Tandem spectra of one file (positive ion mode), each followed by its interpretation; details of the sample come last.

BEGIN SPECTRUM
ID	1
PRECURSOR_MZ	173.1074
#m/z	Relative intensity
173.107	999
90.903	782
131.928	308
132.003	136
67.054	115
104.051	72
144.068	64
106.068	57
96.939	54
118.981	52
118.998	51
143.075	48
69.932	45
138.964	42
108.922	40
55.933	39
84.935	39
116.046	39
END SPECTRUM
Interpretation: Ion formula probably C11H13N2+. This scan alone may not settle the call. Much of the strong signal is not assigned to this ion. Elutes at 27.5 min.

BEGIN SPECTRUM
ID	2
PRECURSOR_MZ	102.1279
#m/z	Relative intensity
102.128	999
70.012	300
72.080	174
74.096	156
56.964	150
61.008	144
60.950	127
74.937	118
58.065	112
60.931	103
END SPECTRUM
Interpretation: Likely formula C6H15N ([M+H]+, ion C6H16N+). Elutes at 27.5 min.

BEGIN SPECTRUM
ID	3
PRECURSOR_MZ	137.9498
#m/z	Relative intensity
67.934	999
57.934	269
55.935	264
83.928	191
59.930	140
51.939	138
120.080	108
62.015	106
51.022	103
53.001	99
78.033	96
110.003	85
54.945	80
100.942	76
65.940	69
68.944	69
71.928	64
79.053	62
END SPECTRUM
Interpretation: Reads as inorganic or metal-containing ion. (p = 0.65). Elutes at 27.5 min.

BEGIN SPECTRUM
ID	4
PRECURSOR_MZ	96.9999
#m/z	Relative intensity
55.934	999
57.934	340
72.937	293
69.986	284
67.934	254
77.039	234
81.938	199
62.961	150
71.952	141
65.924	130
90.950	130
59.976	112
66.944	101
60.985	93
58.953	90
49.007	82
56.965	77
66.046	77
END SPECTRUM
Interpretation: Reads as inorganic or metal-containing ion. (p = 0.80). Elutes at 27.6 min.

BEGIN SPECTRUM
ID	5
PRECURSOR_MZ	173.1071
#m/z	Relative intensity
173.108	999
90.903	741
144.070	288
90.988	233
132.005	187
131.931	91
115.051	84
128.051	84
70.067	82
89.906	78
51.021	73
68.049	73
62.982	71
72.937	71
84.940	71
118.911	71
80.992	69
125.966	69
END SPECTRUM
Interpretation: Ion formula probably C11H13N2+. This scan alone may not settle the call. Much of the strong signal is not assigned to this ion. Elutes at 27.5 min.

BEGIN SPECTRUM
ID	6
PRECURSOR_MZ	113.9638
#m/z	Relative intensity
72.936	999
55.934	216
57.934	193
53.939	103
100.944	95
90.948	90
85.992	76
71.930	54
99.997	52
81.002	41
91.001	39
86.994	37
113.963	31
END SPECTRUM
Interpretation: Reads as inorganic or metal-containing ion. (p = 0.80). Elutes at 27.5 min.

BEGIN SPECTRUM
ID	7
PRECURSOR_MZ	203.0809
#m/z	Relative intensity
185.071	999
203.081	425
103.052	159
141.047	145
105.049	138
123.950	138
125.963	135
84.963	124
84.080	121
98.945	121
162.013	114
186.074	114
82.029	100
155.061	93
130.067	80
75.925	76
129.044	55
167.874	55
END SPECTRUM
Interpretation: Ion formula probably C11H11N2O2+. This scan alone may not settle the call. Elutes at 27.5 min.

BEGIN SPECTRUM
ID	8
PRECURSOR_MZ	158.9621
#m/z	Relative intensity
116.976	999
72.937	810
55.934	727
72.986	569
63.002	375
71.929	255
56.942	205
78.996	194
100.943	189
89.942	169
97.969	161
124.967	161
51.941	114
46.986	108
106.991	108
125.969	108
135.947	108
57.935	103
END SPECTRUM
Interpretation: Reads as inorganic or metal-containing ion. (p = 0.80). Elutes at 27.5 min.

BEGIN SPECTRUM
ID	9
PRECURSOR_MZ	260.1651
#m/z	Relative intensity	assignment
260.164	999	C16H22NO2+ precursor
188.072	357	C11H10NO2+ (loss of C5H12)
175.063	302	C10H9NO2+•
147.067	275	C9H9NO+•
146.061	224	C9H8NO+ (loss of C7H14O)
176.070	107
105.033	88	C7H5O+ (loss of C9H17NO)
78.045	80
104.058	63
118.067	62
158.990	60
116.049	57	C8H6N+ (loss of C8H16O2)
111.960	55
144.076	55
181.895	55
56.965	52
96.939	47
110.074	44
END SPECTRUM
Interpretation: [M+H]+ of C16H21NO2; best candidate, uncertain: 2-heptyl-3-hydroxy-4(1H)-Quinolone, CCCCCCCc1nc2ccccc2c(O)c1O. Likely class: Quinolines and derivatives. (p = 0.56). Elutes at 27.5 min.
Possible structures for C16H21NO2 [M+H]+ (probability): 2-heptyl-3-hydroxy-4(1H)-Quinolone, CCCCCCCc1nc2ccccc2c(O)c1O, p=56%; none of these, p=44%

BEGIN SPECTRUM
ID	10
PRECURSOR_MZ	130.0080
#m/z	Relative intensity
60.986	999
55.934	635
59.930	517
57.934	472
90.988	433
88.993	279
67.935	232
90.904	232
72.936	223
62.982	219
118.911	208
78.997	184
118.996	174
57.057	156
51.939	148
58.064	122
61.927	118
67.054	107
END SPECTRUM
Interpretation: Reads as inorganic or metal-containing ion. (p = 0.80). Elutes at 27.6 min.

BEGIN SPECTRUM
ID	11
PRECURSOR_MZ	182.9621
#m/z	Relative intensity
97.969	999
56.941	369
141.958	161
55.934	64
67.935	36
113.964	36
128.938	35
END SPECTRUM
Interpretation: Reads as inorganic or metal-containing ion. (p = 0.80). Elutes at 27.5 min.

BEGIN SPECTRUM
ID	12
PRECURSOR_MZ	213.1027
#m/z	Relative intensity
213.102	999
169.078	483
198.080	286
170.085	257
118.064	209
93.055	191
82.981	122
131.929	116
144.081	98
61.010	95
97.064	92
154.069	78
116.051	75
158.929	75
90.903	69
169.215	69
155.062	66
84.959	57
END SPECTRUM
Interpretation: The ion is C13H13N2O+. Elutes at 27.6 min.

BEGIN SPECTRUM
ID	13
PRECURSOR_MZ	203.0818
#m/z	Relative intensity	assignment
185.071	999	C11H9N2O+ (loss of H2O)
203.082	488	C11H11N2O2+ precursor
158.059	284	C10H8NO+ (loss of CH3NO)
186.077	177
77.038	157	C6H5+ (loss of C5H6N2O2)
84.959	116
102.054	100
130.066	100
131.063	93
160.980	93
169.941	86
82.027	84
102.094	79
130.032	77
141.091	77
162.973	75
124.036	73
155.062	70
END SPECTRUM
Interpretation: [M+H]+ of C11H10N2O2; best candidate, uncertain: Vasicinone, O=c1c2ccccc2nc2n1CCC2O. (p = 0.61). Elutes at 27.6 min.
Possible structures for C11H10N2O2 [M+H]+ (probability): Vasicinone, O=c1c2ccccc2nc2n1CCC2O, p=61%; none of these, p=39%

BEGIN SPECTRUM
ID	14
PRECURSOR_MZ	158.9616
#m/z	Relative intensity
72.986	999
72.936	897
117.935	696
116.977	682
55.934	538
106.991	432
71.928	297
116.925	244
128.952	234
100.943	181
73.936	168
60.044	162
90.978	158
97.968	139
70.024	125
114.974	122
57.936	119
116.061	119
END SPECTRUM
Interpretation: Reads as inorganic or metal-containing ion. (p = 0.80). Elutes at 27.5 min.

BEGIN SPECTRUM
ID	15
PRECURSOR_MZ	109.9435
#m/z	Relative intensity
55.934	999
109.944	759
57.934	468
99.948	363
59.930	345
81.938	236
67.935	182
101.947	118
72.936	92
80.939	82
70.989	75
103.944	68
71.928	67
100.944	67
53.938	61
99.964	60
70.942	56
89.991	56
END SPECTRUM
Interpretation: Reads as inorganic or metal-containing ion. (p = 0.80). Elutes at 27.5 min.

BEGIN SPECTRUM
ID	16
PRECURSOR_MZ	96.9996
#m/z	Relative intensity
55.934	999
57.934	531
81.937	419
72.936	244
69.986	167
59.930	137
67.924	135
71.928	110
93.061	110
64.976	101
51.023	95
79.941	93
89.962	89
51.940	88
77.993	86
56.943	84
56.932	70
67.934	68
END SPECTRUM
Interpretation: Reads as inorganic or metal-containing ion. (p = 0.80). Elutes at 27.5 min.

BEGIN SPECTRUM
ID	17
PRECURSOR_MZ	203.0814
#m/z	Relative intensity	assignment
185.072	999	C11H9N2O+ (loss of H2O)
203.081	446	C11H11N2O2+ precursor
186.075	137
77.038	83	C6H5+ phenyl
115.056	80
130.066	77
107.085	66	C8H11+ (loss of C3N2O2)
88.992	56
74.934	53
113.963	53
54.034	50	C3H4N+ (loss of C8H7NO2)
77.008	48
157.076	47	C10H9N2+ (loss of CH2O2)
145.052	46
160.960	44
82.028	43
84.959	41
106.996	41
END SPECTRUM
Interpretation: [M+H]+ of C11H10N2O2, probably Vasicinone, O=c1c2ccccc2nc2n1CCC2O. Likely class: Diazanaphthalenes. This scan alone may not settle the call. (p = 0.82). Elutes at 27.6 min.
Possible structures for C11H10N2O2 [M+H]+ (probability): Vasicinone, O=c1c2ccccc2nc2n1CCC2O, p=82%; none of these, p=18%

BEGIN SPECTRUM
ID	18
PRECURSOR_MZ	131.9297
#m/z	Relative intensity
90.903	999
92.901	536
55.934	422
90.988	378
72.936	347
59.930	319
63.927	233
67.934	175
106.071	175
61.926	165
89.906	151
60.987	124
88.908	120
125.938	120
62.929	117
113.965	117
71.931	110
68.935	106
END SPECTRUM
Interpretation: Reads as inorganic or metal-containing ion. (p = 0.80). Elutes at 27.5 min.

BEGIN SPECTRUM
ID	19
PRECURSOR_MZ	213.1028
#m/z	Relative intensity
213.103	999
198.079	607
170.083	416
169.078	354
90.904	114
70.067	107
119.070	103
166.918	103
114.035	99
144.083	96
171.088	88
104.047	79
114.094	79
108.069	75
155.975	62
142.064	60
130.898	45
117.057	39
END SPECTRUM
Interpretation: The ion is C13H13N2O+. This scan alone may not settle the call. Elutes at 27.6 min.

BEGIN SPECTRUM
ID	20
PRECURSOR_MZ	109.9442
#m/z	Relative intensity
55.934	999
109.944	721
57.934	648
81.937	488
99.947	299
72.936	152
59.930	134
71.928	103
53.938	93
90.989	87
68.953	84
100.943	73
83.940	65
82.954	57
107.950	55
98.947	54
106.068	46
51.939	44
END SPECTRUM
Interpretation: Reads as inorganic or metal-containing ion. (p = 0.80). Elutes at 27.5 min.

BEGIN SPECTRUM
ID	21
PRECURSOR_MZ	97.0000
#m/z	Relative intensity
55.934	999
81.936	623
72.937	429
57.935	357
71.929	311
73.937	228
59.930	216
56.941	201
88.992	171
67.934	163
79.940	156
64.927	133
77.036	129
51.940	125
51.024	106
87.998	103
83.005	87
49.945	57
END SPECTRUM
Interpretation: Reads as inorganic or metal-containing ion. (p = 0.80). Elutes at 27.5 min.

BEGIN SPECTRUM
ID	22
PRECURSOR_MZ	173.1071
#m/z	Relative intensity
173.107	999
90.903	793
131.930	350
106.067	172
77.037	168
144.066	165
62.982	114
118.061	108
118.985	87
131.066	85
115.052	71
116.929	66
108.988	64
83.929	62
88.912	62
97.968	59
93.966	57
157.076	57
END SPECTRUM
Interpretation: Ion formula probably C11H13N2+. This scan alone may not settle the call. Much of the strong signal is not assigned to this ion. Elutes at 27.5 min.

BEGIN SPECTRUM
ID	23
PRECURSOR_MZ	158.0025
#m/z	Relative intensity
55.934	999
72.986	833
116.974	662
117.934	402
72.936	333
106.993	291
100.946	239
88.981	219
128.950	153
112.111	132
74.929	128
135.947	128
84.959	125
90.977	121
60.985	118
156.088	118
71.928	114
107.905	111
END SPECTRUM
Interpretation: Reads as inorganic or metal-containing ion. (p = 0.65). Elutes at 27.5 min.

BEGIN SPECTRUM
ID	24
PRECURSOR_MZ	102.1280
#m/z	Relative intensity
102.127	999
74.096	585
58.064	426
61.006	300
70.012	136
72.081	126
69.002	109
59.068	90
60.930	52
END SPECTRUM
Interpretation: Likely formula C6H15N ([M+H]+, ion C6H16N+). Elutes at 27.5 min.

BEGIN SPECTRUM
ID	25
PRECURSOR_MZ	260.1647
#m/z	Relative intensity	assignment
260.166	999	C16H22NO2+ precursor
146.060	333	C9H8NO+ (loss of C7H14O)
147.068	262	C9H9NO+•
175.064	101	C10H9NO2+•
130.065	62	C9H8N+ (loss of C7H14O2)
136.925	51
131.069	50
188.072	50
118.064	47
176.067	45
104.052	41
82.947	40
119.075	39
84.955	36
90.090	35
200.066	35
148.084	34
186.044	30
END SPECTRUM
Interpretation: [M+H]+ of C16H21NO2; best candidate, uncertain: 2-heptyl-3-hydroxy-4(1H)-Quinolone, CCCCCCCc1nc2ccccc2c(O)c1O. This scan alone may not settle the call. (p = 0.52). Elutes at 27.5 min.
Possible structures for C16H21NO2 [M+H]+ (probability): 2-heptyl-3-hydroxy-4(1H)-Quinolone, CCCCCCCc1nc2ccccc2c(O)c1O, p=52%; none of these, p=48%

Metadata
Source: Pseudomonas aeruginosa
MS platform: timsTOF Pro
Material: bacterial cell pellet
Method: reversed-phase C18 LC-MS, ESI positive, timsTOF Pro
Time: grown to OD600 about 2
Extract: methanol
Medium: LB medium
Strain: isolate F2030
Project: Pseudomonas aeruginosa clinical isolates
